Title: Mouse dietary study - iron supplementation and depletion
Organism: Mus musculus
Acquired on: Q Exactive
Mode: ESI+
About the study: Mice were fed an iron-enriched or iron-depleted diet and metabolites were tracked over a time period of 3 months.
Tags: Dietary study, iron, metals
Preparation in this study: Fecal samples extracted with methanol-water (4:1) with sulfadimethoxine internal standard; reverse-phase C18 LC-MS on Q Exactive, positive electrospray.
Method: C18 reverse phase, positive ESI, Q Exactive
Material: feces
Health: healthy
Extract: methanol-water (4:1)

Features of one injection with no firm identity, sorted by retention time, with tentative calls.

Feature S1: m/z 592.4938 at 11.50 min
[(295.2271 1.00)(C18H31O3+) (277.2165 0.83)(C18H29O2+) (81.0706 0.11)(C6H9+) (93.0705 0.11)(C7H9+) (121.1016 0.11)(C9H13+) (95.0862 0.09)(C7H11+) (151.1118 0.08)(C10H15O+) (109.1017 0.08)(C8H13+) (107.0862 0.08)(C8H11+) (135.1171 0.07)(C10H15+)]
-> C36H66NO5+; most likely C36H62O5 as [M+NH4]+. No structure assigned. Estimated probability 0.85.

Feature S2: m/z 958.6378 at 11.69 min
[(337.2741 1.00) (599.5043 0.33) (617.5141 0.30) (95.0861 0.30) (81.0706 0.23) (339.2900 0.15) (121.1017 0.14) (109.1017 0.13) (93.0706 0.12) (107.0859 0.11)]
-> Small ions: 121.1017 C9H13+, 109.1017 C8H13+, 107.0859 C8H11+, 95.0861 C7H11+, 93.0706 C7H9+, 81.0706 C6H9+.

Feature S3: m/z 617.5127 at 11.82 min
[(617.5147 1.00)(C39H69O5+ (precursor)) (95.0862 0.40)(C7H11+) (81.0706 0.37)(C6H9+) (599.5036 0.28)(C39H67O4+ loss of H2O) (109.1017 0.23)(C8H13+) (121.1016 0.22)(C9H13+) (339.2896 0.21)(C21H39O3+) (93.0706 0.18)(C7H9+) (261.2217 0.15)(C18H29O+) (107.0861 0.15)(C8H11+)]
-> Tentative composition C39H69O5+. Estimated probability 0.70.

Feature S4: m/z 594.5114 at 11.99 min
[(295.2271 1.00)(C18H31O3+) (277.2163 0.92)(C18H29O2+) (81.0706 0.15)(C6H9+) (93.0704 0.13)(C7H9+) (137.0966 0.10)(C9H13O+) (151.1120 0.09)(C10H15O+) (121.1015 0.08)(C9H13+) (97.1018 0.08)(C7H13+) (309.3659 0.08) (109.1016 0.07)(C8H13+)]
-> C36H68NO5+; most likely C36H64O5 as [M+NH4]+. No structure assigned. Estimated probability 0.87.

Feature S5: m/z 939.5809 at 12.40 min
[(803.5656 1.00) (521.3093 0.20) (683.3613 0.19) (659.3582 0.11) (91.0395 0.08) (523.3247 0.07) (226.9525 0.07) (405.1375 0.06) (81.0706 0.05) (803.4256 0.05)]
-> Small ions: 91.0395 C3H7O3+, 81.0706 C6H9+.

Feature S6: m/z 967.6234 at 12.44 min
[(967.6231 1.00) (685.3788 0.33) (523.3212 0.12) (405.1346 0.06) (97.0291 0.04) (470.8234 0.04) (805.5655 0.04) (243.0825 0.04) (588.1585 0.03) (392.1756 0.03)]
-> Small ions: 97.0291 C5H5O2+.

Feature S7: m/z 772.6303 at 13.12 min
[(592.5673 1.00)(C38H74NO3+) (282.2795 0.20)(C18H36NO+) (610.5782 0.20)(C38H76NO4+) (264.2690 0.13)(C18H34N+) (121.1016 0.10)(C9H13+) (95.0861 0.08)(C7H11+) (81.0706 0.08)(C6H9+) (135.1172 0.07)(C10H15+) (328.3204 0.06) (93.0705 0.06)(C7H9+)]
-> Tentatively the lipid HexCer 38:1;O3 (C44H85NO9, [M+H]+). Estimated probability 0.59.
